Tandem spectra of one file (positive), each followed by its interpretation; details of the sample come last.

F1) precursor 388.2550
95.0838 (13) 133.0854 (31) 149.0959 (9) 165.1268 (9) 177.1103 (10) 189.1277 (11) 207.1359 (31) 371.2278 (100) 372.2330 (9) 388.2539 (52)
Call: [M+NH4]+ of C16H34O9, probably Octaethylene glycol, OCCOCCOCCOCCOCCOCCOCCOCCO. Likely class: Organooxygen compounds. A better scan would help confirm this. (p = 0.75). RT = 149 s.
Peak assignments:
- m/z 133.0854 C6H13O3+
- m/z 149.0959 C10H13O+
- m/z 165.1268 C11H17O+
- m/z 177.1103 C8H17O4+
- m/z 189.1277 C13H17O+
- m/z 207.1359 C13H19O2+
- m/z 371.2278 C16H35O9+
- m/z 388.2539 precursor
Candidates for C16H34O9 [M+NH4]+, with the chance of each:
- 0.75 Octaethylene glycol, OCCOCCOCCOCCOCCOCCOCCOCCO
- 0.25 none of these

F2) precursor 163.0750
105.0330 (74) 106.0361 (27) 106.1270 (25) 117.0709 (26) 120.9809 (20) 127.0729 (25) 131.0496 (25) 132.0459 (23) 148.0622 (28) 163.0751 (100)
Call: C10H11O2+; most likely C10H10O2 as [M+H]+. No structure assigned. RT = 156 s

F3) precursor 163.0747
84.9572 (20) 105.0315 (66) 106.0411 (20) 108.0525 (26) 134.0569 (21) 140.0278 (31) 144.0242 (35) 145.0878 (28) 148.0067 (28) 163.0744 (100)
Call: Ion formula C10H11O2+; adduct and structure open. A better scan would help confirm this. Some main peaks are unassigned, so the spectrum may be mixed. RT = 157 s

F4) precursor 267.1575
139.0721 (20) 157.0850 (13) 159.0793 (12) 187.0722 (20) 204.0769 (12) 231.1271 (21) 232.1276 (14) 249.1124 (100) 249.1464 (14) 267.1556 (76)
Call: Losses from the precursor: H2O to 249.1464. No formula scored well. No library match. RT = 157 s

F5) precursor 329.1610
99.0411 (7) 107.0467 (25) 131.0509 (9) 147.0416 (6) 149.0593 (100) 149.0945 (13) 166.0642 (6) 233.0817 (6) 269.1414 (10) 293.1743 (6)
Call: C16H25O7+; most likely C16H24O7 as [M+H]+. No structure assigned. A better scan would help confirm this. (p = 0.80). RT = 158 s.
Peak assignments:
- m/z 149.0593 C9H9O2+
- m/z 149.0945 C10H13O+
Candidates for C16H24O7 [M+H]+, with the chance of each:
- 0.11 CC(O)CCc1ccc(OC2OC(CO)C(O)C(O)C2O)cc1
- 0.89 none of these

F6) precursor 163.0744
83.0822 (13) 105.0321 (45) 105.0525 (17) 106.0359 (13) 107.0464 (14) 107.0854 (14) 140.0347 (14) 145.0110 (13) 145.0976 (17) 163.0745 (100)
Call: Best ion formula, uncertain: C10H11O2+. A better scan would help confirm this. RT = 163 s

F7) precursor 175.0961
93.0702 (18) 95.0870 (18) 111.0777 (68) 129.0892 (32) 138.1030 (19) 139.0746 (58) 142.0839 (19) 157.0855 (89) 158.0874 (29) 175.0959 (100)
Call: Ion formula C8H15O4+; adduct and structure open. RT = 164 s

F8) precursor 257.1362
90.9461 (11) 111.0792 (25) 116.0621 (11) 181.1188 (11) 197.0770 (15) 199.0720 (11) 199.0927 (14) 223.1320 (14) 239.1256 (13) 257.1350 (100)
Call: Ion formula C11H22NaO5+; adduct and structure open. This ion alone may not settle the call. RT = 164 s

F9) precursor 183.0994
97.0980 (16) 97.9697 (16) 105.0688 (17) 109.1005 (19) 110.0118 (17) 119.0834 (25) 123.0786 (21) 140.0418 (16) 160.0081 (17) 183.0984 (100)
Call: Best ion formula, uncertain: C8H16NaO3+. RT = 165 s

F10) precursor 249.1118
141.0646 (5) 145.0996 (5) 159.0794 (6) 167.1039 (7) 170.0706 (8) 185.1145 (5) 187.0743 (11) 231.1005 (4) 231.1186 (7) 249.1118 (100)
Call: Ion formula C14H17O4+; adduct and structure open. RT = 166 s

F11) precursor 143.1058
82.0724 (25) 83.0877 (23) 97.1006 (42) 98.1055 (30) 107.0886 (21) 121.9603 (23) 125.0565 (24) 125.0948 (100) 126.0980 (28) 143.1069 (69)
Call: Best ion formula, uncertain: C8H15O2+. A better scan would help confirm this. RT = 168 s

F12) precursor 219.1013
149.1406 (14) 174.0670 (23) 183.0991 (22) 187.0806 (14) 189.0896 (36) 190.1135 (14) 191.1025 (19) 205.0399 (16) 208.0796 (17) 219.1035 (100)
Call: Losses from the precursor: CH2O to 189.0896. No formula scored well. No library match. RT = 169 s

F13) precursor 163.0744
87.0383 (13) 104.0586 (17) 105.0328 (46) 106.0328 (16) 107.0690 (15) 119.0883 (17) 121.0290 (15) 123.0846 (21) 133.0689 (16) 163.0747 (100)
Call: Best ion formula, uncertain: C10H11O2+. A better scan would help confirm this. RT = 172 s

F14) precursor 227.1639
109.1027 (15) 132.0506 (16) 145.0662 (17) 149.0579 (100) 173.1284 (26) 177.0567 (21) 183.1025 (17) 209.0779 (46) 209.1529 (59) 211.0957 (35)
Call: Best ion formula, uncertain: C13H23O3+. Some main peaks are unassigned, so the spectrum may be mixed. RT = 174 s

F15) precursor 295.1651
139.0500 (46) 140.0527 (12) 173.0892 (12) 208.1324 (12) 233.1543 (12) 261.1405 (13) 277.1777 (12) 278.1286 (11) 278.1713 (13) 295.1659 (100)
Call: No formula scored well. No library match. RT = 178 s

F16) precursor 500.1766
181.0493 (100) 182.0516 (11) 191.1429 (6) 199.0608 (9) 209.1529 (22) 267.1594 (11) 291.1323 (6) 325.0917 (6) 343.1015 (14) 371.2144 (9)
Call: C22H30NO12+; most likely C22H26O12 as [M+NH4]+. No structure assigned. (p = 0.85). RT = 178 s.
Peak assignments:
- m/z 181.0493 C9H9O4+
- m/z 191.1429 C13H19O+
- m/z 209.1529 C13H21O2+
- m/z 267.1594 C15H23O4+
- m/z 325.0917 C15H17O8+
- m/z 343.1015 C15H19O9+
Candidates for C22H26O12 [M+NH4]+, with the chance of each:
- 0.14 4-Hydroxy-2-methoxyphenol 1-O-(6-O-syringoyl)glucoside, COc1cc(O)ccc1OC1OC(COC(=O)c2cc(OC)c(O)c(OC)c2)C(O)C(O)C1O
- 0.11 COc1cc(OC2OC(COC(=O)c3cc(OC)c(O)c(OC)c3)C(O)C(O)C2O)ccc1O
- 0.10 COc1ccc(OC2OC(COC(=O)c3cc(OC)c(O)c(OC)c3)C(O)C(O)C2O)c(O)c1
- 0.65 none of these

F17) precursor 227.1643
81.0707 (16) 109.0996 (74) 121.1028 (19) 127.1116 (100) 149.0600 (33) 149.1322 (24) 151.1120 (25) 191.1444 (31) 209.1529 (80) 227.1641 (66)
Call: Ion formula C13H23O3+; adduct and structure open. A better scan would help confirm this. RT = 179 s

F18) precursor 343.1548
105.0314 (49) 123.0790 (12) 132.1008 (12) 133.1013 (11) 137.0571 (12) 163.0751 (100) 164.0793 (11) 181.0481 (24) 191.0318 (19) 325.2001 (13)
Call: [M+H]+ of C20H22O5; probably Di(propylene glycol) dibenzoate, CC(COCC(C)OC(=O)c1ccccc1)OC(=O)c1ccccc1 or a near isomer. Likely class: Benzene and substituted derivatives. (p = 0.75). RT = 185 s.
Peak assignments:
- m/z 123.0790 C8H11O+
- m/z 133.1013 C10H13+
- m/z 163.0751 C10H11O2+
- m/z 181.0481 C9H9O4+
Candidates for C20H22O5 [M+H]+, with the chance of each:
- 0.43 Di(propylene glycol) dibenzoate, CC(COCC(C)OC(=O)c1ccccc1)OC(=O)c1ccccc1
- 0.10 2-(2-benzoyloxypropoxy)propyl benzoate, CC(COC(=O)c1ccccc1)OCC(C)OC(=O)c1ccccc1
- 0.08 3-(3-benzoyloxypropoxy)propyl benzoate, O=C(OCCCOCCCOC(=O)c1ccccc1)c1ccccc1
- 0.39 none of these

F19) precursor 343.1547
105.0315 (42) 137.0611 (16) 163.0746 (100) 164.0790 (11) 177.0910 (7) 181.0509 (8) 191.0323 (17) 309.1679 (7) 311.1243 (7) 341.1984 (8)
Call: [M+H]+ of C20H22O5; probably Di(propylene glycol) dibenzoate, CC(COCC(C)OC(=O)c1ccccc1)OC(=O)c1ccccc1 or a near isomer. Likely class: Benzene and substituted derivatives. (p = 0.75). RT = 187 s.
Peak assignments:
- m/z 163.0746 C10H11O2+
- m/z 177.0910 C11H13O2+
- m/z 191.0323 C10H7O4+
Candidates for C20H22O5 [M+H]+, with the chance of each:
- 0.43 Di(propylene glycol) dibenzoate, CC(COCC(C)OC(=O)c1ccccc1)OC(=O)c1ccccc1
- 0.11 2-(2-benzoyloxypropoxy)propyl benzoate, CC(COC(=O)c1ccccc1)OCC(C)OC(=O)c1ccccc1
- 0.08 3-(3-benzoyloxypropoxy)propyl benzoate, O=C(OCCCOCCCOC(=O)c1ccccc1)c1ccccc1
- 0.38 none of these

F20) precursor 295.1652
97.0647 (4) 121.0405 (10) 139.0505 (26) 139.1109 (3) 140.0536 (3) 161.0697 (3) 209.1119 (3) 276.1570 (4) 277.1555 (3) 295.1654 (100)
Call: Best ion formula, uncertain: C15H23N2O4+. (p = 0.60). RT = 187 s.
Peak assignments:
- m/z 97.0647 C6H9O+
- m/z 139.0505 C6H7N2O2+
- m/z 139.1109 C9H15O+
- m/z 161.0697 C9H9N2O+
- m/z 295.1654 precursor
Candidates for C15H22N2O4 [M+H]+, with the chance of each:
- 0.14 CC(C)(C)OC(=O)N(C(=O)OC(C)(C)C)c1ccccn1
- 0.86 none of these

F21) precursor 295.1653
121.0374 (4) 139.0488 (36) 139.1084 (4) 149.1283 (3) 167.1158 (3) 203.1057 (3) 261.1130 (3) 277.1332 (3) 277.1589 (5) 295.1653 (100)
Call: Best ion formula, uncertain: C15H23N2O4+. (p = 0.58). RT = 189 s.
Peak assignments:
- m/z 139.0488 C6H7N2O2+
- m/z 149.1283 C6H17N2O2+
- m/z 203.1057 C13H15O2+
- m/z 295.1653 precursor

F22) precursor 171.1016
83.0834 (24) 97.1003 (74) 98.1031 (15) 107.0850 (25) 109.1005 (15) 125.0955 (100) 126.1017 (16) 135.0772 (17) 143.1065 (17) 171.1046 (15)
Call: Ion formula C9H15O3+; adduct and structure open. A better scan would help confirm this. (p = 0.96). RT = 190 s.
Peak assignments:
- m/z 97.1003 C7H13+
- m/z 107.0850 C8H11+
- m/z 109.1005 C8H13+
- m/z 125.0955 C8H13O+
- m/z 143.1065 C8H15O2+
Candidates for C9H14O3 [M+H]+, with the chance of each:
- 0.05 3-butyl-3-methyloxolane-2,5-dione, CCCCC1(C)CC(=O)OC1=O
- 0.04 3,3,4,4-tetramethyloxane-2,6-dione, CC1(C)CC(=O)OC(=O)C1(C)C
- 0.03 3-methyl-3-propyloxane-2,6-dione, CCCC1(C)CCC(=O)OC1=O
- 0.88 none of these

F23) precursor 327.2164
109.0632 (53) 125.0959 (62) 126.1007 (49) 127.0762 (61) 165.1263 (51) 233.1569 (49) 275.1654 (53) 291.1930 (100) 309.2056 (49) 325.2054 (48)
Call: Best ion formula, uncertain: C18H31O5+. RT = 205 s

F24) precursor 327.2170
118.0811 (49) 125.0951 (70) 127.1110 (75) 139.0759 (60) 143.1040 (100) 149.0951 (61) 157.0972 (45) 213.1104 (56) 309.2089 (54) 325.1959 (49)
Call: Best ion formula, uncertain: C18H31O5+. RT = 207 s

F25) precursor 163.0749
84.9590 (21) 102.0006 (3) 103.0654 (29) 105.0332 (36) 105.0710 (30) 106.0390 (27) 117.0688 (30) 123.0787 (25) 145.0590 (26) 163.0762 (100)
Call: Ion formula C10H11O2+; adduct and structure open. Possibly formed in the source. RT = 207 s

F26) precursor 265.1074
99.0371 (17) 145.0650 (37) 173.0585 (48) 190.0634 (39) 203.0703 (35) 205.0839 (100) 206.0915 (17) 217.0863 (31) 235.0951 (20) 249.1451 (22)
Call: Best ion formula, uncertain: C14H17O5+. (p = 0.84). RT = 222 s.
Peak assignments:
- m/z 145.0650 C10H9O+
- m/z 173.0585 C11H9O2+
- m/z 203.0703 C12H11O3+
- m/z 205.0839 C12H13O3+
- m/z 217.0863 C13H13O3+
- m/z 235.0951 C13H15O4+

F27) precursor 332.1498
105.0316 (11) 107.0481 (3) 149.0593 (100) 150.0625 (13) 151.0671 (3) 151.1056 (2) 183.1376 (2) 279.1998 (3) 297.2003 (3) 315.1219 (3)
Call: Best ion formula, uncertain: C18H22NO5+. A better scan would help confirm this. (p = 0.88). RT = 226 s.
Peak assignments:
- m/z 149.0593 C9H9O2+

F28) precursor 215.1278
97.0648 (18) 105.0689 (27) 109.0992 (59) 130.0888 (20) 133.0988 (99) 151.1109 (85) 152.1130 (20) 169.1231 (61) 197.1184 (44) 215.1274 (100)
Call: Best ion formula, uncertain: C11H19O4+. RT = 231 s

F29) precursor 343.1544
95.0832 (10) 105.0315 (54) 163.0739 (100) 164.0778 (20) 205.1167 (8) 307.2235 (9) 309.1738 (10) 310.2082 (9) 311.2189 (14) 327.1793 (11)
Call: [M+H]+ of C20H22O5; probably Di(propylene glycol) dibenzoate, CC(COCC(C)OC(=O)c1ccccc1)OC(=O)c1ccccc1 or a near isomer. Some main peaks are unassigned, so the spectrum may be mixed. RT = 235 s

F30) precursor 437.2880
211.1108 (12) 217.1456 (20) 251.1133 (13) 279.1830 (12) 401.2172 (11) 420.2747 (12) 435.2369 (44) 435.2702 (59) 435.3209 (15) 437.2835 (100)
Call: No formula scored well. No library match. RT = 238 s

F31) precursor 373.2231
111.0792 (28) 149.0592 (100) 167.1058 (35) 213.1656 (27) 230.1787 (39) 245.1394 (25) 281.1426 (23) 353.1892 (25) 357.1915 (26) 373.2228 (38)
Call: Best ion formula, uncertain: C19H33O7+. This ion alone may not settle the call. Some main peaks are unassigned, so the spectrum may be mixed. RT = 241 s

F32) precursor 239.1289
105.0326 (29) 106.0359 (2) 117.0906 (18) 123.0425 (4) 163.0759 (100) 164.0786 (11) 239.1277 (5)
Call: Best ion formula, uncertain: C13H19O4+. A better scan would help confirm this. RT = 250 s

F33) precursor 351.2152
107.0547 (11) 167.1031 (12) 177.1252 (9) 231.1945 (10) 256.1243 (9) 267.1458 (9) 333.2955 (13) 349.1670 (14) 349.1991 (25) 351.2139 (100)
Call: Best ion formula, uncertain: C18H32NaO5+. This spectrum alone may not be enough to confirm it. RT = 271 s

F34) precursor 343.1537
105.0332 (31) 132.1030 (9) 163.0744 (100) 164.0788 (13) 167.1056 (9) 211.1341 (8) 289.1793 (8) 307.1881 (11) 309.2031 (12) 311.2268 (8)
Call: [M+H]+ of C20H22O5; probably Di(propylene glycol) dibenzoate, CC(COCC(C)OC(=O)c1ccccc1)OC(=O)c1ccccc1 or a near isomer. (p = 0.75). RT = 272 s.
Peak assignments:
- m/z 105.0332 C7H5O+
- m/z 163.0744 C10H11O2+
- m/z 167.1056 C10H15O2+
Candidates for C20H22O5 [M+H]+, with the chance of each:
- 0.43 Di(propylene glycol) dibenzoate, CC(COCC(C)OC(=O)c1ccccc1)OC(=O)c1ccccc1
- 0.06 2-(2-benzoyloxypropoxy)propyl benzoate, CC(COC(=O)c1ccccc1)OCC(C)OC(=O)c1ccccc1
- 0.05 3-(3-benzoyloxypropoxy)propyl benzoate, O=C(OCCCOCCCOC(=O)c1ccccc1)c1ccccc1
- 0.46 none of these

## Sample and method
Species: Homo sapiens
Acquired on: maXis
Preparation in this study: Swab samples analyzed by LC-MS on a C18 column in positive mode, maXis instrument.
Sample: material: skin swab, navel; method: C18 column, positive mode, maXis
Data set: Surferbiome London
Repository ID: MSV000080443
